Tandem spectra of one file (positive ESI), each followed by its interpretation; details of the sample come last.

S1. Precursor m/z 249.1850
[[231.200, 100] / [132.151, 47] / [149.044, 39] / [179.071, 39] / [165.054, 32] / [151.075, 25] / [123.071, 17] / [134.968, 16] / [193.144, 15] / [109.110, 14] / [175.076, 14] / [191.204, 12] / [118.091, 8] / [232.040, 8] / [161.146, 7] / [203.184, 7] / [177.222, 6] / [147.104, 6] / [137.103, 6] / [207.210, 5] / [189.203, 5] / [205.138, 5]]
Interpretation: Composition C16H25O2+; not identified further. This scan alone may not settle the call. Some main peaks are unassigned, so the spectrum may be mixed. It comes off at 1047 s.

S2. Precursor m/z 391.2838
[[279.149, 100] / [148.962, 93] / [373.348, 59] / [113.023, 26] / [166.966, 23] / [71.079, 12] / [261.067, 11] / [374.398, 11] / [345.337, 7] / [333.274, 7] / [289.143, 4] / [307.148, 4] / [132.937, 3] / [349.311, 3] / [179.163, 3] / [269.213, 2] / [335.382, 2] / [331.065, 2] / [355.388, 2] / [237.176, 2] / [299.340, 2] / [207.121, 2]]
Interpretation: Tentative composition C24H39O4+. Some main peaks are unassigned, so the spectrum may be mixed. It comes off at 1055 s.

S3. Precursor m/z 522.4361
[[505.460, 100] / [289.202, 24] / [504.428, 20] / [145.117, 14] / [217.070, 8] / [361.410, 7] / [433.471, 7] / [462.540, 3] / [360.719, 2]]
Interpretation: Tentative composition C28H60NO7+. This ion alone may not settle the call. Some main peaks are unassigned, so the spectrum may be mixed. It comes off at 1062 s.

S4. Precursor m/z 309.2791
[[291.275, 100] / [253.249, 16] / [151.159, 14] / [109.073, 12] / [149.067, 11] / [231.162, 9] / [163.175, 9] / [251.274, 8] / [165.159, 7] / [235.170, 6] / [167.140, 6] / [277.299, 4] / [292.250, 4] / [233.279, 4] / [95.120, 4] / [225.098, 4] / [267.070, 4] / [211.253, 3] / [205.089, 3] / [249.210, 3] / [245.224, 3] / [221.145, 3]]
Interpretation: Composition C20H37O2+; not identified further. This scan alone may not settle the call. Some main peaks are unassigned, so the spectrum may be mixed. It comes off at 1104 s.

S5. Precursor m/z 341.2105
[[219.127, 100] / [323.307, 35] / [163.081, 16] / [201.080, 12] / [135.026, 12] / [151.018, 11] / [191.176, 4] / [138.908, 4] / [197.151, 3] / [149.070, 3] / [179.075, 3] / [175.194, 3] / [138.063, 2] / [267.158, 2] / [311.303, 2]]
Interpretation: Composition C22H29O3+; not identified further. This scan alone may not settle the call. Some main peaks are unassigned, so the spectrum may be mixed. It comes off at 1078 s.

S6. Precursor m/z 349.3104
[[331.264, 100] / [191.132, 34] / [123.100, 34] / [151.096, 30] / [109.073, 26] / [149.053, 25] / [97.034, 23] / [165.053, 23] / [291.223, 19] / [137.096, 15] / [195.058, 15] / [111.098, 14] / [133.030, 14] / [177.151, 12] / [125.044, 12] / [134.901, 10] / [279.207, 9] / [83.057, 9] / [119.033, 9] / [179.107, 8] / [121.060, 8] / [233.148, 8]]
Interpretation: Composition C23H41O2+; not identified further. This scan alone may not settle the call. Some main peaks are unassigned, so the spectrum may be mixed. It comes off at 1082 s.

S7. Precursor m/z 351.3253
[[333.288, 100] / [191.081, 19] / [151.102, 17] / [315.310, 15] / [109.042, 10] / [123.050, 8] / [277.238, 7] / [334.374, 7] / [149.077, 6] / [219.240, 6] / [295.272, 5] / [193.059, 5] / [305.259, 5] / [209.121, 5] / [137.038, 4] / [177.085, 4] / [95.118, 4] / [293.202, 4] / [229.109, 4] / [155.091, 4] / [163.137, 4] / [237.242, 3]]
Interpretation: Tentative composition C23H43O2+. This scan alone may not settle the call. Some main peaks are unassigned, so the spectrum may be mixed. It comes off at 1092 s.

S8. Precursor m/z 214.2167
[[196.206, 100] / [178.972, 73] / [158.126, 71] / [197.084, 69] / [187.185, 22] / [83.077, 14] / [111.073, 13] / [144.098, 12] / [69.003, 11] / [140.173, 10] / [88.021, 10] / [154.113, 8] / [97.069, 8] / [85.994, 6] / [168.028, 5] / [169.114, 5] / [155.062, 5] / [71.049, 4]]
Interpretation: Tentative composition C13H28NO+. Some main peaks are unassigned, so the spectrum may be mixed. It comes off at 1060 s.

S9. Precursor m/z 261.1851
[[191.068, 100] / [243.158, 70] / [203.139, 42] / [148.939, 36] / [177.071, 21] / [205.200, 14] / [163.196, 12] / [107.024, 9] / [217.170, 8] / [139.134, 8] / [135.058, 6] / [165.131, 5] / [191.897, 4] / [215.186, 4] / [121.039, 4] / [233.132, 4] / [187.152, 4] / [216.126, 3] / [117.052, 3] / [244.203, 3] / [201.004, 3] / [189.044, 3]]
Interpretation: Composition C17H25O2+; not identified further. This scan alone may not settle the call. Some main peaks are unassigned, so the spectrum may be mixed. It comes off at 1057 s.

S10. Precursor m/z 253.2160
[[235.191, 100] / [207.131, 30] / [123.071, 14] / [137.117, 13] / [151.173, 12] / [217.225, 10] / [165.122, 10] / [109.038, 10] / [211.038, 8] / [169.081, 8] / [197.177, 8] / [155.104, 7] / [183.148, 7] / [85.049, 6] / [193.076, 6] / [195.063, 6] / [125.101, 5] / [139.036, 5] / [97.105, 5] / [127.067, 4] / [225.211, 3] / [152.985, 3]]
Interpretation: Composition C16H29O2+; not identified further. This scan alone may not settle the call. Some main peaks are unassigned, so the spectrum may be mixed. It comes off at 1087 s.

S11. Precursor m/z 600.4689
[[133.086, 100] [C6H13O3+] / [177.112, 27] [C8H17O4+] / [140.143, 13] / [117.091, 10] [C6H13O2+] / [487.424, 8] / [460.413, 8] / [257.246, 5] [C16H33O2+] / [415.251, 4] / [111.117, 4] / [97.101, 3] / [461.418, 3] / [301.276, 3] / [488.422, 3] / [221.139, 3] / [274.964, 3] / [387.456, 3] / [250.833, 3] / [169.192, 3] / [128.955, 3] / [221.860, 3] / [108.980, 2] / [119.089, 2]]
Interpretation: [M+NH4]+ of C30H62O10; probably Polidocanol, CCCCCCCCCCCCOCCOCCOCCOCCOCCOCCOCCOCCOCCO or a near isomer. Class: Organooxygen compounds. It comes off at 1062 s.
Candidates for C30H62O10 [M+NH4]+, with the chance of each: Polidocanol, CCCCCCCCCCCCOCCOCCOCCOCCOCCOCCOCCOCCOCCO (39%); none of these (61%)

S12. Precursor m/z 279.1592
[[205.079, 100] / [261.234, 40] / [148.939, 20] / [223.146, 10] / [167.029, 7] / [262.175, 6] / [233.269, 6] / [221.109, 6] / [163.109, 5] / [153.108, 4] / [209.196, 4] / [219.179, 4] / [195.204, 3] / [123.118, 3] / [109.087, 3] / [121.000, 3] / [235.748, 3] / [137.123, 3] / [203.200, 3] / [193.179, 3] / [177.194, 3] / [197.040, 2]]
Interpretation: Composition C16H23O4+; not identified further. This scan alone may not settle the call. Some main peaks are unassigned, so the spectrum may be mixed. It comes off at 1048 s.

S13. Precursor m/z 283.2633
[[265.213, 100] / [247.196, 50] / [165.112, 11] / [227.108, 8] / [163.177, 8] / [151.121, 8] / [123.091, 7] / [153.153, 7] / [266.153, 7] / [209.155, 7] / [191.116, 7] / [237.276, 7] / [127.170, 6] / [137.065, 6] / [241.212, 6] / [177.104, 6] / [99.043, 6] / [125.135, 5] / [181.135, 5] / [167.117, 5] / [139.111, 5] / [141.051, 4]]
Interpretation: Composition C18H35O2+; not identified further. This scan alone may not settle the call. Some main peaks are unassigned, so the spectrum may be mixed. It comes off at 1075 s.

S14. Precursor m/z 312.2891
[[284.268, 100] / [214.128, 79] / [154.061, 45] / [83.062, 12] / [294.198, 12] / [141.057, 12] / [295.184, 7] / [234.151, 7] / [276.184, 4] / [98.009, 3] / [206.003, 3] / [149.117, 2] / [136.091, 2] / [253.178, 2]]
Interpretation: Tentative composition C19H38NO2+. Some main peaks are unassigned, so the spectrum may be mixed. It comes off at 1101 s.

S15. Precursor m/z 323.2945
[[305.284, 100] [C21H37O+ (H2O lost)] / [287.241, 26] / [267.206, 19] / [123.087, 17] / [306.264, 10] / [163.212, 9] / [264.299, 8] / [191.225, 8] / [200.968, 7] / [265.239, 7] / [205.240, 7] / [277.293, 6] / [239.159, 5] / [149.110, 5] / [281.250, 5] / [165.138, 4] / [151.157, 4] / [193.228, 4] / [245.175, 4] / [195.115, 4] / [125.040, 4] / [177.134, 4]]
Interpretation: Ion C21H39O2+, likely [M+H]+ of C21H38O2; structure open. It comes off at 1093 s.

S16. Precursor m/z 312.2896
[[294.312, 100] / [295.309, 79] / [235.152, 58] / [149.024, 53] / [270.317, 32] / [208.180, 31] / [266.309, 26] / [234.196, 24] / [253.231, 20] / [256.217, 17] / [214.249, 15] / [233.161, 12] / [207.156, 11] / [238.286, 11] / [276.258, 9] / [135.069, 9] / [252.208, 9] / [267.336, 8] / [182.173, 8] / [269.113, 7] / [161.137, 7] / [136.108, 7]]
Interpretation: Tentative composition C19H38NO2+. Some main peaks are unassigned, so the spectrum may be mixed. It comes off at 1042 s.

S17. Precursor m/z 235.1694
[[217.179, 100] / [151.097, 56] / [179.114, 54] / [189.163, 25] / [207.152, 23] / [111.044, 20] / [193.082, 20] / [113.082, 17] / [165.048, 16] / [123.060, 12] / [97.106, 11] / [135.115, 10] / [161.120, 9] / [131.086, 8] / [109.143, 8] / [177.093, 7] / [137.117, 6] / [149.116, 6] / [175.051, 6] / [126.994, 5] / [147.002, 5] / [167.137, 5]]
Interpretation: Composition C15H23O2+; not identified further. This scan alone may not settle the call. Some main peaks are unassigned, so the spectrum may be mixed. It comes off at 1080 s.

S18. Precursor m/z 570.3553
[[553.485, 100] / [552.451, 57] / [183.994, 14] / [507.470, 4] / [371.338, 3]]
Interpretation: Composition C30H53NO7P+; not identified further. This scan alone may not settle the call. Some main peaks are unassigned, so the spectrum may be mixed. It comes off at 1102 s.

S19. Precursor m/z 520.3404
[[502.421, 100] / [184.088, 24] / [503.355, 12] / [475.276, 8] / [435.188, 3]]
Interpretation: Composition C26H51NO7P+; not identified further. This scan alone may not settle the call. Some main peaks are unassigned, so the spectrum may be mixed. It comes off at 1074 s.

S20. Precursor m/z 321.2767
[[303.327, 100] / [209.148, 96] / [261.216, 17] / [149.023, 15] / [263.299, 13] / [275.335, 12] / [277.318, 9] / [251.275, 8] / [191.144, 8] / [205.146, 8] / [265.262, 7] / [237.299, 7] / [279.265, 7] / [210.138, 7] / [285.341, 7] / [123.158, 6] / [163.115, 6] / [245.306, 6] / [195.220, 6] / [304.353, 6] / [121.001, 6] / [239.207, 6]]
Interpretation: Tentative composition C19H38NaO2+. This scan alone may not settle the call. Some main peaks are unassigned, so the spectrum may be mixed. It comes off at 1049 s.

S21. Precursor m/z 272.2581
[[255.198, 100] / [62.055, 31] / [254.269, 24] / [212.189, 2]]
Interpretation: Composition C16H34NO2+; not identified further. Some main peaks are unassigned, so the spectrum may be mixed. It comes off at 1084 s.

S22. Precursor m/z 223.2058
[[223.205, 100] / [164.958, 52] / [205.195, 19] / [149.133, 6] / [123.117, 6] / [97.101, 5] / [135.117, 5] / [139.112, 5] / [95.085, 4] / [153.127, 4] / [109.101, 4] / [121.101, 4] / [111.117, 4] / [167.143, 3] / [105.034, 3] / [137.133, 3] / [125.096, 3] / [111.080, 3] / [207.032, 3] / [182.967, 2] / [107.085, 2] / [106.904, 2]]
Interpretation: Ion C15H27O+, likely [M+H]+ of C15H26O; structure open. It comes off at 1064 s.

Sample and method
Organism: Homo sapiens
Instrument: LTQ Orbitrap Velos
Preparation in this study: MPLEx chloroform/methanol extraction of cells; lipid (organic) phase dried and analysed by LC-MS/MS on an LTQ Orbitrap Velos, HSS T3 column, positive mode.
Material: primary lung fibroblasts
Method: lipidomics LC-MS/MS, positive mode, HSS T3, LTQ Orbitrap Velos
Treatment: mock infection (no virus)
Time: 0 h
Dataset: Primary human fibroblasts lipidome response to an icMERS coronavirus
